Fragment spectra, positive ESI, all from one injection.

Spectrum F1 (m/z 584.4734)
89.0602 100 C4H9O2+
133.0860 60 C6H13O3+
177.1121 21 C8H17O4+
85.1017 17 C6H13+
567.4467 9 C30H63O9+ loss of NH3
371.2271 6 C16H35O9+
117.0912 6 C6H13O2+
285.2784 6 C18H37O2+
97.1016 5 C7H13+
87.0446 5 C4H7O2+
90.0635 5
134.0892 5
83.0861 4 C6H11+
329.3045 4
Interpretation: [M+NH4]+ of C30H62O9; a weak lead is CCCCCCCCCCCCCCOCCOCCOCCOCCOCCOCCOCCOCCO or something close to it. Elutes at 5.8 min.
Candidates for C30H62O9 [M+NH4]+, with the chance of each: CCCCCCCCCCCCCCOCCOCCOCCOCCOCCOCCOCCOCCO: 0.65; other: 0.35

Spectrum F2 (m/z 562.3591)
89.0602 100 C4H9O2+
133.0860 55 C6H13O3+
465.3782 51 C25H53O7+ loss of H3NO3S
177.1120 21 C8H17O4+
466.3813 18
283.1749 16 C12H27O7+
283.2627 16 C18H35O2+
85.1017 15 C6H13+
87.0446 14 C4H7O2+
271.2625 7 C17H35O2+
117.0913 7 C6H13O2+
482.4052 7
97.1016 5 C7H13+
134.0893 5
95.0860 4 C7H11+
307.2629 4 C20H35O2+
Interpretation: Likely formula C25H52O10S ([M+NH4]+, ion C25H56NO10S+). Elutes at 5.8 min.
Candidates for C25H52O10S [M+NH4]+, with the chance of each: CCCCCCCCCCCCCOCCOCCOCCOCCOCCOCCOS(=O)(=O)O: 0.47; other: 0.53

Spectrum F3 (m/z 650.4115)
89.0603 100 C4H9O2+
133.0860 58 C6H13O3+
553.4307 30 C29H61O9+ loss of H3NO3S
177.1121 20 C8H17O4+
570.4570 18
85.1017 16 C6H13+
554.4332 11
271.2628 9 C17H35O2+
371.2272 8 C16H35O9+
117.0913 8 C6H13O2+
87.0446 7 C4H7O2+
571.4615 6
315.2892 5 C19H39O3+
184.0733 5
90.0635 5
97.1016 4 C7H13+
Interpretation: [M+NH4]+ of C29H60O12S; a weak lead is CCCCCCCCCCCCCOCCOCCOCCOCCOCCOCCOCCOCCOS(=O)(=O)O or something close to it. Elutes at 5.8 min.
Candidates for C29H60O12S [M+NH4]+, with the chance of each: CCCCCCCCCCCCCOCCOCCOCCOCCOCCOCCOCCOCCOS(=O)(=O)O: 0.40; other: 0.60

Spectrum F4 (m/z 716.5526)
89.0602 100 C4H9O2+
619.4391 75
133.0860 55 C6H13O3+
620.4418 32
177.1122 18 C8H17O4+
85.1018 16 C6H13+
87.0446 12 C4H7O2+
117.0912 12 C6H13O2+
83.0861 7 C6H11+
285.2787 6 C18H37O2+
621.4446 6
97.1018 6 C7H13+
283.2678 6
134.0894 5
95.0861 5 C7H11+
90.0636 5
284.2666 4
85.0764 4
221.1377 4 C10H21O5+
131.0705 4 C6H11O3+
111.1173 4 C8H15+
Interpretation: [M+NH4]+ of C36H74O12; a weak lead is CCCCCCCCCCCCCCOCCOCCOCCOCCOCCOCCOCCOCCOCCOCCOCCO or something close to it. Elutes at 5.8 min.
Candidates for C36H74O12 [M+NH4]+, with the chance of each: CCCCCCCCCCCCCCOCCOCCOCCOCCOCCOCCOCCOCCOCCOCCOCCO: 0.38; other: 0.62

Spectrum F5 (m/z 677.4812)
89.0602 100 C4H9O2+
557.4019 89 C29H58NaO8+ loss of C5H12O3
133.0861 82 C6H13O3+
598.4879 62
109.1013 38 C8H13+
95.0861 38 C7H11+
81.0704 36 C6H9+
107.0859 30 C8H11+
554.4603 30
87.0454 29
558.4081 27
125.0963 27
121.1013 25 C9H13+
85.0764 25
93.0703 25 C7H9+
119.0859 24 C9H11+
133.1029 24
135.1169 23 C10H15+
487.3593 23 C25H52NaO7+ loss of C9H18O4
117.0914 23 C6H13O2+
149.0978 23
177.1146 23
112.0884 22
255.2355 21
105.0712 21
167.1091 20
137.1343 19
83.0869 19
Interpretation: Likely formula C34H70O11 ([M+Na]+, ion C34H70NaO11+). Class: Organooxygen compounds. Another ion of the same compound would help confirm this. Elutes at 5.8 min.

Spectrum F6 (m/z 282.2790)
282.2789 100 C18H36NO+ precursor
97.1016 54 C7H13+ loss of C11H23NO
83.0861 54 C6H11+ loss of C12H25NO
247.2419 40 C18H31+ loss of H2O + NH3
95.0860 39 C7H11+ loss of C11H25NO
265.2522 33 C18H33O+ loss of NH3
81.0705 30 C6H9+
135.1169 30 C10H15+ loss of C8H21NO
111.1171 28 C8H15+ loss of C10H21NO
121.1013 27 C9H13+ loss of C9H23NO
109.1015 25 C8H13+ loss of C10H23NO
149.1324 23 C11H17+ loss of C7H19NO
114.0916 20 C6H12NO+ loss of C12H24
111.0808 19 C7H11O+ loss of C11H25N
107.0859 18 C8H11+ loss of C10H25NO
100.0761 18 C5H10NO+ loss of C13H26
97.0652 17 C6H9O+ loss of C12H27N
93.0703 15 C7H9+ loss of C11H27NO
163.1481 13
125.0963 13
123.1170 12 C9H15+ loss of C9H21NO
128.1071 12 C7H14NO+ loss of C11H22
85.1017 12 C6H13+ loss of C12H23NO
248.2452 10
139.1118 9 C9H15O+ loss of C9H21N
177.1638 8
86.0606 8 C4H8NO+ loss of C14H28
125.1327 8 C9H17+ loss of C9H19NO
Interpretation: A weak lead: FA 18:1 amide, C18H35NO, [M+H]+. Elutes at 5.7 min.

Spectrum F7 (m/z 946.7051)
157.1223 100 C9H17O2+
99.0809 43 C6H11O+
115.0757 36 C6H11O2+
117.0912 21 C6H13O2+
81.0705 13 C6H9+
158.1259 13
101.0965 13 C6H13O+
215.1641 11 C12H23O3+
89.0602 10 C4H9O2+
175.1331 9 C9H19O3+
133.0861 8 C6H13O3+
97.0654 8 C6H9O+
87.0446 6 C4H7O2+
447.3481 6 C28H47O4+
Interpretation: Tentative composition C48H100NO16+. Elutes at 5.8 min.
Candidates for C48H96O16 [M+NH4]+, with the chance of each: C=CCOCC(C)OCC(C)OCC(C)OCC(C)OCC(C)OCC(C)OCC(C)OCC(C)OCC(C)OCC(C)OCC(C)OCC(C)OCC(C)OCC(C)OCC(C)O (in silico): 0.10; C=CCOC(C)COC(C)COC(C)COC(C)COC(C)COC(C)COC(C)COC(C)COC(C)COC(C)COC(C)COC(C)COC(C)COC(C)COC(C)CO (in silico): 0.04; other: 0.86

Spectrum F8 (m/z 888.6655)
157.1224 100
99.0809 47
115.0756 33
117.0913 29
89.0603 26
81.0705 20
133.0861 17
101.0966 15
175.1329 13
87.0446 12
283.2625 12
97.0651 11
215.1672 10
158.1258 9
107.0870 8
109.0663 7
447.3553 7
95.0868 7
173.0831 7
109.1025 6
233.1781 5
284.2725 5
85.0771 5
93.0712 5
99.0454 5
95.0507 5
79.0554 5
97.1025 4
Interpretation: By mass alone: 117.0913 C6H13O2+, 115.0756 C6H11O2+, 101.0966 C6H13O+, 99.0809 C6H11O+, 97.0651 C6H9O+, 89.0603 C4H9O2+, 87.0446 C4H7O2+, 81.0705 C6H9+. Often a marker: 89.0603 (polyethylene glycol unit); isomers are possible. No confident formula. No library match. Elutes at 5.7 min.

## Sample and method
Organism: Homo sapiens
Instrument: Q Exactive
Preparation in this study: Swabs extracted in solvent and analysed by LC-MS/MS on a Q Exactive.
Material: skin swab
Area: right
Data set: MS Group 3 through 3
